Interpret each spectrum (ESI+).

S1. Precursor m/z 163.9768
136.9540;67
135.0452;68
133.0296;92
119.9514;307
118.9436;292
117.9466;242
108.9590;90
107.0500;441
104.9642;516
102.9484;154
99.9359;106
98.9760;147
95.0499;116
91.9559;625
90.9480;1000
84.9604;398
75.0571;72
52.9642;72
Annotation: Likely inorganic or metal-containing ion. RT = 12.0 min

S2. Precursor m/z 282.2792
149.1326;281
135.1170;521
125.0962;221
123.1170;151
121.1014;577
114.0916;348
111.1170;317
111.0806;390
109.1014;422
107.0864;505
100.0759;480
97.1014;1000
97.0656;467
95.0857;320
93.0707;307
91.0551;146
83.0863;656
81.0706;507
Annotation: Tentatively the lipid FA 18:1 amide (C18H35NO, [M+H]+). RT = 12.1 min.
Assigned peaks: 81.0706 C6H9+ | 83.0863 C6H11+ (C12H25NO lost) | 91.0551 C7H7+ (C11H29NO lost) | 93.0707 C7H9+ (C11H27NO lost) | 95.0857 C7H11+ (C11H25NO lost) | 97.0656 C6H9O+ (C12H27N lost) | 97.1014 C7H13+ (C11H23NO lost) | 100.0759 C5H10NO+ (C13H26 lost) | 107.0864 C8H11+ (C10H25NO lost) | 109.1014 C8H13+ (C10H23NO lost) | 111.0806 C7H11O+ (C11H25N lost) | 111.1170 C8H15+ (C10H21NO lost) | 114.0916 C6H12NO+ (C12H24 lost) | 121.1014 C9H13+ (C9H23NO lost) | 123.1170 C9H15+ (C9H21NO lost) | 125.0962 C8H13O+ (C10H23N lost) | 135.1170 C10H15+ (C8H21NO lost) | 149.1326 C11H17+ (C7H19NO lost)

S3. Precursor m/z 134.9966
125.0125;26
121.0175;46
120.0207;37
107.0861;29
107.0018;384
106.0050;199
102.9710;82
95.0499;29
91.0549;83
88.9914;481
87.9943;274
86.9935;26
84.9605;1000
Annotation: Likely calcium adduct ion: CaC2H7O4+. RT = 11.7 min

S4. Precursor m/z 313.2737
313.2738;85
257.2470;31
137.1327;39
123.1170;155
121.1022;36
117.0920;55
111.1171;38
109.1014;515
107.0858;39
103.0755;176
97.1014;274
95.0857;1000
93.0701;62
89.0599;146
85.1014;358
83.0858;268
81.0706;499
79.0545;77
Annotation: Probably MG 16:0, C19H38O4, as [M+H-H2O]+. RT = 11.9 min.
Assigned peaks: 79.0545 C6H7+ | 81.0706 C6H9+ | 83.0858 C6H11+ | 85.1014 C6H13+ | 93.0701 C7H9+ | 95.0857 C7H11+ | 97.1014 C7H13+ | 103.0755 C5H11O2+ | 109.1014 C8H13+ | 117.0920 C6H13O2+ (C13H24O lost) | 123.1170 C9H15+ (C10H22O3 lost) | 313.2738 precursor

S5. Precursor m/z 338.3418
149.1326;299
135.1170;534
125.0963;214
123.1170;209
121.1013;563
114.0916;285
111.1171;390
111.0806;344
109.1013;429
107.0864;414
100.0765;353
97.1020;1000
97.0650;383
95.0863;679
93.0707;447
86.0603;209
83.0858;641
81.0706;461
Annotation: Likely formula C22H43NO ([M+H]+, ion C22H44NO+). Likely class: Fatty Acyls. RT = 11.8 min.
Assigned peaks: 81.0706 C6H9+ | 83.0858 C6H11+ | 86.0603 C4H8NO+ | 93.0707 C7H9+ | 95.0863 C7H11+ | 97.0650 C6H9O+ | 97.1020 C7H13+ | 100.0765 C5H10NO+ | 107.0864 C8H11+ | 109.1013 C8H13+ | 111.0806 C7H11O+ | 111.1171 C8H15+ | 114.0916 C6H12NO+ | 121.1013 C9H13+ | 123.1170 C9H15+ | 125.0963 C8H13O+ | 135.1170 C10H15+ | 149.1326 C11H17+ (C11H27NO lost)

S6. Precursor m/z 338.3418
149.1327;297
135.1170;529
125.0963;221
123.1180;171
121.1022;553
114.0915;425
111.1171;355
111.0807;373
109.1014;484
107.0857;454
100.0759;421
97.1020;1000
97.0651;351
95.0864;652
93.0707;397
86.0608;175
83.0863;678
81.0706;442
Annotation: Likely formula C22H43NO ([M+H]+, ion C22H44NO+). Likely class: Fatty Acyls. RT = 11.8 min.
Assigned peaks: 81.0706 C6H9+ | 83.0863 C6H11+ | 86.0608 C4H8NO+ | 93.0707 C7H9+ | 95.0864 C7H11+ | 97.0651 C6H9O+ | 97.1020 C7H13+ | 100.0759 C5H10NO+ | 107.0857 C8H11+ | 109.1014 C8H13+ | 111.0807 C7H11O+ | 111.1171 C8H15+ | 114.0915 C6H12NO+ | 121.1022 C9H13+ | 123.1180 C9H15+ | 125.0963 C8H13O+ | 135.1170 C10H15+ | 149.1327 C11H17+ (C11H27NO lost)

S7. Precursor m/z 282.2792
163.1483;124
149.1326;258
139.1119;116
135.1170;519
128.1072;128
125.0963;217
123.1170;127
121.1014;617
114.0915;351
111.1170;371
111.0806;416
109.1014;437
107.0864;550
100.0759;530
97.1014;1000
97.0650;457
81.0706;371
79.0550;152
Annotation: Likely formula C18H35NO ([M+H]+, ion C18H36NO+). Likely class: Fatty Acyls. RT = 12.0 min.
Assigned peaks: 79.0550 C6H7+ | 81.0706 C6H9+ | 97.0650 C6H9O+ (C12H27N lost) | 97.1014 C7H13+ (C11H23NO lost) | 100.0759 C5H10NO+ (C13H26 lost) | 107.0864 C8H11+ (C10H25NO lost) | 109.1014 C8H13+ (C10H23NO lost) | 111.0806 C7H11O+ (C11H25N lost) | 111.1170 C8H15+ (C10H21NO lost) | 114.0915 C6H12NO+ (C12H24 lost) | 121.1014 C9H13+ (C9H23NO lost) | 123.1170 C9H15+ (C9H21NO lost) | 125.0963 C8H13O+ (C10H23N lost) | 128.1072 C7H14NO+ (C11H22 lost) | 135.1170 C10H15+ (C8H21NO lost) | 139.1119 C9H15O+ (C9H21N lost) | 149.1326 C11H17+ (C7H19NO lost)

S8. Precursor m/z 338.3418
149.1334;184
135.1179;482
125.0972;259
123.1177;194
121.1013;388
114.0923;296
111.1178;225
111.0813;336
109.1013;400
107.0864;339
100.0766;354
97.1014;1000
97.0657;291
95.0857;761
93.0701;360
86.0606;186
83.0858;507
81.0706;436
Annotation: Likely formula C22H43NO ([M+H]+, ion C22H44NO+). Likely class: Fatty Acyls. RT = 11.9 min.
Assigned peaks: 81.0706 C6H9+ | 83.0858 C6H11+ | 86.0606 C4H8NO+ | 93.0701 C7H9+ | 95.0857 C7H11+ | 97.0657 C6H9O+ | 97.1014 C7H13+ | 100.0766 C5H10NO+ | 107.0864 C8H11+ | 109.1013 C8H13+ | 111.0813 C7H11O+ | 111.1178 C8H15+ | 114.0923 C6H12NO+ | 121.1013 C9H13+ | 123.1177 C9H15+ | 125.0972 C8H13O+ | 135.1179 C10H15+ | 149.1334 C11H17+ (C11H27NO lost)

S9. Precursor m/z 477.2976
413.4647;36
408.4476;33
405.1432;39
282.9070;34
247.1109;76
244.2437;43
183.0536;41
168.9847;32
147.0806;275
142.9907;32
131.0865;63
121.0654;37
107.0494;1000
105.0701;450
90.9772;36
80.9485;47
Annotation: Low-mass fragments fit 107.0494 C7H7O+, 105.0701 C8H9+. No confident formula. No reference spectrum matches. RT = 11.7 min

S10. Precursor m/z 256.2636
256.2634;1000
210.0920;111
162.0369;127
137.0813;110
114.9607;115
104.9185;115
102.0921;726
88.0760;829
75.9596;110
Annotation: [M+H]+ of C16H33NO; a weak lead is Palmitamide, CCCCCCCCCCCCCCCC(N)=O or something close to it. RT = 12.0 min.
Assigned peaks: 88.0760 C4H10NO+ (C12H24 lost) | 102.0921 C5H12NO+ (C11H22 lost) | 256.2634 precursor
Possible structures for C16H33NO [M+H]+ (probability): 35% Palmitamide, CCCCCCCCCCCCCCCC(N)=O | 65% none of these

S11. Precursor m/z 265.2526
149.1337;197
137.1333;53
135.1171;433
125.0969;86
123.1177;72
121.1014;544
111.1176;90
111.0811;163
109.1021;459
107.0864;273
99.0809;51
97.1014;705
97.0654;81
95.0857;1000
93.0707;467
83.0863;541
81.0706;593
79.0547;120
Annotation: Likely formula C18H34O2 ([M+H-H2O]+, ion C18H33O+). Likely class: Fatty Acyls. RT = 11.9 min.
Assigned peaks: 79.0547 C6H7+ (C12H26O lost) | 81.0706 C6H9+ (C12H24O lost) | 83.0863 C6H11+ (C12H22O lost) | 93.0707 C7H9+ (C11H24O lost) | 95.0857 C7H11+ (C11H22O lost) | 97.0654 C6H9O+ (C12H24 lost) | 97.1014 C7H13+ (C11H20O lost) | 99.0809 C6H11O+ (C12H22 lost) | 107.0864 C8H11+ (C10H22O lost) | 109.1021 C8H13+ (C10H20O lost) | 111.0811 C7H11O+ (C11H22 lost) | 111.1176 C8H15+ (C10H18O lost) | 121.1014 C9H13+ (C9H20O lost) | 123.1177 C9H15+ (C9H18O lost) | 125.0969 C8H13O+ (C10H20 lost) | 135.1171 C10H15+ (C8H18O lost) | 137.1333 C10H17+ (C8H16O lost) | 149.1337 C11H17+ (C7H16O lost)

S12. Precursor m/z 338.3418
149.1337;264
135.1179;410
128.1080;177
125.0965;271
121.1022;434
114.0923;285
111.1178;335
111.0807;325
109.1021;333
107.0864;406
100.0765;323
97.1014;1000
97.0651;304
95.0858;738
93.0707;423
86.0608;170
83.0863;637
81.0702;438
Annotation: Likely formula C22H43NO ([M+H]+, ion C22H44NO+). Likely class: Fatty Acyls. RT = 11.9 min.
Assigned peaks: 81.0702 C6H9+ | 83.0863 C6H11+ | 86.0608 C4H8NO+ | 93.0707 C7H9+ | 95.0858 C7H11+ | 97.0651 C6H9O+ | 97.1014 C7H13+ | 100.0765 C5H10NO+ | 107.0864 C8H11+ | 109.1021 C8H13+ | 111.0807 C7H11O+ | 111.1178 C8H15+ | 114.0923 C6H12NO+ | 121.1022 C9H13+ | 125.0965 C8H13O+ | 128.1080 C7H14NO+ | 135.1179 C10H15+ | 149.1337 C11H17+ (C11H27NO lost)

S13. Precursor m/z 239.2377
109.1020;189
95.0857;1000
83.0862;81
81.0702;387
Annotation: Likely formula C16H30O ([M+H]+, ion C16H31O+). This scan alone may not settle the call. RT = 12.0 min.
Assigned peaks: 81.0702 C6H9+ (C10H22O lost) | 83.0862 C6H11+ (C10H20O lost) | 95.0857 C7H11+ (C9H20O lost) | 109.1020 C8H13+ (C8H18O lost)

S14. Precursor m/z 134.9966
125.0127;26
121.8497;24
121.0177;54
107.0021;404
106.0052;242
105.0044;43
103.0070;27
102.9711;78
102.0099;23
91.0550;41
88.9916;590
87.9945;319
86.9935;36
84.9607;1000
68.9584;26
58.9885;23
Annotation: Likely calcium adduct ion: CaC2H7O4+. RT = 11.8 min

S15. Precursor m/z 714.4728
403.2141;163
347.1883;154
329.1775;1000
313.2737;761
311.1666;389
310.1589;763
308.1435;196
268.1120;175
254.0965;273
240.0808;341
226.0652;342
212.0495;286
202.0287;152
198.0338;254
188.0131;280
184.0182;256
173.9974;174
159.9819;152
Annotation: No confident formula. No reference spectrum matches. RT = 11.9 min

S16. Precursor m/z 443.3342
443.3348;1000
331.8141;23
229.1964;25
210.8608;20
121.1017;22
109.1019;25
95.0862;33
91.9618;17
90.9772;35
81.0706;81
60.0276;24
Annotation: Low-mass fragments fit 121.1017 C9H13+, 109.1019 C8H13+, 95.0862 C7H11+. No confident formula. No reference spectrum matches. RT = 11.7 min

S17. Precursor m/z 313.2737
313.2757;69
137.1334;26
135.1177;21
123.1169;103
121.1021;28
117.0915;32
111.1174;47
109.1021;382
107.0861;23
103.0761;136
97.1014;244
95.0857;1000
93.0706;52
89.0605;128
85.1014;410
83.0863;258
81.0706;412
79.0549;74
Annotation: Probably MG 16:0, C19H38O4, as [M+H-H2O]+. RT = 11.8 min.
Assigned peaks: 79.0549 C6H7+ | 81.0706 C6H9+ | 83.0863 C6H11+ | 85.1014 C6H13+ | 93.0706 C7H9+ | 95.0857 C7H11+ | 97.1014 C7H13+ | 103.0761 C5H11O2+ | 109.1021 C8H13+ | 111.1174 C8H15+ | 123.1169 C9H15+ (C10H22O3 lost) | 313.2757 precursor

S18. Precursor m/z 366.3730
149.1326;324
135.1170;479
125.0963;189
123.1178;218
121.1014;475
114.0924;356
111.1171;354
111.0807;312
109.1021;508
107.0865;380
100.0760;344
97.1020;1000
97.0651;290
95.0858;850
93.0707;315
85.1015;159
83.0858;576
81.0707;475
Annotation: Likely formula C24H47NO ([M+H]+, ion C24H48NO+). Likely class: Fatty Acyls. RT = 11.7 min.
Assigned peaks: 81.0707 C6H9+ | 83.0858 C6H11+ | 85.1015 C6H13+ | 93.0707 C7H9+ | 95.0858 C7H11+ | 97.0651 C6H9O+ | 97.1020 C7H13+ | 100.0760 C5H10NO+ | 107.0865 C8H11+ | 109.1021 C8H13+ | 111.0807 C7H11O+ | 111.1171 C8H15+ | 114.0924 C6H12NO+ | 121.1014 C9H13+ | 123.1178 C9H15+ | 125.0963 C8H13O+ | 135.1170 C10H15+ | 149.1326 C11H17+

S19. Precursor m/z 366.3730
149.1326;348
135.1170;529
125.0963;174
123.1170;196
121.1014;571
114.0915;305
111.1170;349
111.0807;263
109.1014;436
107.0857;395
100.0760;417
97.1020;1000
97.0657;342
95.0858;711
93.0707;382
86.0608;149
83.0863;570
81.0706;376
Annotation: Likely formula C24H47NO ([M+H]+, ion C24H48NO+). Likely class: Fatty Acyls. RT = 11.8 min.
Assigned peaks: 81.0706 C6H9+ | 83.0863 C6H11+ | 86.0608 C4H8NO+ | 93.0707 C7H9+ | 95.0858 C7H11+ | 97.0657 C6H9O+ | 97.1020 C7H13+ | 100.0760 C5H10NO+ | 107.0857 C8H11+ | 109.1014 C8H13+ | 111.0807 C7H11O+ | 111.1170 C8H15+ | 114.0915 C6H12NO+ | 121.1014 C9H13+ | 123.1170 C9H15+ | 125.0963 C8H13O+ | 135.1170 C10H15+ | 149.1326 C11H17+

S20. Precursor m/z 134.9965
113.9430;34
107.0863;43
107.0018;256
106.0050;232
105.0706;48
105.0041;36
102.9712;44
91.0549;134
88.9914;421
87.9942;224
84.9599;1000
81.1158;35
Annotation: Likely calcium adduct ion: CaC2H7O4+. RT = 11.9 min

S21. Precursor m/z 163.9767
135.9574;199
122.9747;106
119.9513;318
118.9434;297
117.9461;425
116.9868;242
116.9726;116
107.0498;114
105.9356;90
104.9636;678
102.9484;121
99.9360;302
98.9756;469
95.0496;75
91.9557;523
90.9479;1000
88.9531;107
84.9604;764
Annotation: Likely inorganic or metal-containing ion. RT = 11.7 min

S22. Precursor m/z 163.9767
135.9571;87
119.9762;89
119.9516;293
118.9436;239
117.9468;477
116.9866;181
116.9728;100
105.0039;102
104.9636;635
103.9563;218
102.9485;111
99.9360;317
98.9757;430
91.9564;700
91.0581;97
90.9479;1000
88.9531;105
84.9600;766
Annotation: Likely inorganic or metal-containing ion. RT = 11.8 min

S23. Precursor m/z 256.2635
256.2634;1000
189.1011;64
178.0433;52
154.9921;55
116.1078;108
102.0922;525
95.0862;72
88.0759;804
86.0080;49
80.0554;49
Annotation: [M+H]+ of C16H33NO; a weak lead is Palmitamide, CCCCCCCCCCCCCCCC(N)=O or something close to it. Likely class: Fatty Acyls. RT = 11.7 min.
Assigned peaks: 88.0759 C4H10NO+ (C12H24 lost) | 95.0862 C7H11+ (C9H23NO lost) | 102.0922 C5H12NO+ (C11H22 lost) | 116.1078 C6H14NO+ (C10H20 lost) | 256.2634 precursor
Possible structures for C16H33NO [M+H]+ (probability): 68% Palmitamide, CCCCCCCCCCCCCCCC(N)=O | 32% none of these

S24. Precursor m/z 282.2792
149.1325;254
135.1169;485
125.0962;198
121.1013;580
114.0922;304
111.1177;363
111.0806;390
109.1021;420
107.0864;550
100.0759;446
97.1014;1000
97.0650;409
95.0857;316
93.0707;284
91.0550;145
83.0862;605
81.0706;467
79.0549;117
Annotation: Tentatively the lipid FA 18:1 amide (C18H35NO, [M+H]+). RT = 11.8 min.
Assigned peaks: 79.0549 C6H7+ | 81.0706 C6H9+ | 83.0862 C6H11+ (C12H25NO lost) | 91.0550 C7H7+ (C11H29NO lost) | 93.0707 C7H9+ (C11H27NO lost) | 95.0857 C7H11+ (C11H25NO lost) | 97.0650 C6H9O+ (C12H27N lost) | 97.1014 C7H13+ (C11H23NO lost) | 100.0759 C5H10NO+ (C13H26 lost) | 107.0864 C8H11+ (C10H25NO lost) | 109.1021 C8H13+ (C10H23NO lost) | 111.0806 C7H11O+ (C11H25N lost) | 111.1177 C8H15+ (C10H21NO lost) | 114.0922 C6H12NO+ (C12H24 lost) | 121.1013 C9H13+ (C9H23NO lost) | 125.0962 C8H13O+ (C10H23N lost) | 135.1169 C10H15+ (C8H21NO lost) | 149.1325 C11H17+ (C7H19NO lost)

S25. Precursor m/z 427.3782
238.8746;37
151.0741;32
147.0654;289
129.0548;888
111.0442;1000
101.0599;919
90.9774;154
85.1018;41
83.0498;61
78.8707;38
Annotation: Likely formula C26H50O4 ([M+H]+, ion C26H51O4+). Likely class: Fatty Acyls. RT = 11.7 min.
Assigned peaks: 83.0498 C5H7O+ | 85.1018 C6H13+ | 101.0599 C5H9O2+ | 111.0442 C6H7O2+ | 129.0548 C6H9O3+ | 147.0654 C6H11O4+
Possible structures for C26H50O4 [M+H]+ (probability): 21% bis(8-methylnonyl) hexanedioate, CC(C)CCCCCCCOC(=O)CCCCC(=O)OCCCCCCCC(C)C | 8% didecyl hexanedioate, CCCCCCCCCCOC(=O)CCCCC(=O)OCCCCCCCCCC | 3% bis(5-methyl-2-propan-2-ylhexyl) hexanedioate, CC(C)CCC(COC(=O)CCCCC(=O)OCC(CCC(C)C)C(C)C)C(C)C | 68% none of these

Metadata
MS platform: Thermo Fusion
Sample: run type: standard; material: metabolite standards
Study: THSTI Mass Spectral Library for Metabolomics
Keywords: metabolomics, standards
Repository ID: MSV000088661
